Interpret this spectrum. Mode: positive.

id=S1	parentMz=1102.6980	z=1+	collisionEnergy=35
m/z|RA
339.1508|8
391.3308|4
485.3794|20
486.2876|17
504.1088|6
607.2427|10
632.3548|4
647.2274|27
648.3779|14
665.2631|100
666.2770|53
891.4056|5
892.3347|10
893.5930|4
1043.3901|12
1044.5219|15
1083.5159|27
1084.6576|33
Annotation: [M+H]+ of C60H92N8O11; a weak lead is Aureobasidin A, CCC(C)C1NC(=O)C2CCCN2C(=O)C(Cc2ccccc2)N(C)C(=O)C(Cc2ccccc2)NC(=O)C(C(C)C)N(C)C(=O)C(C(C)CC)OC(=O)C(C(C)(C)O)N(C)C(=O)C(CC(C)C)NC(=O)C(C(C)C)N(C)C1=O or something close to it. What was isolated is the M+1 isotope of that ion. Retention 31.7 min.

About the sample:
Organism listed for the study: Brassica oleracea var. capitata
MS platform: LTQ-FT (Thermo Fisher Scientific)
Run details: tissue: leaf; organism: Brassica oleracea var. capitata; cultivar: Teruyoshi
Dataset: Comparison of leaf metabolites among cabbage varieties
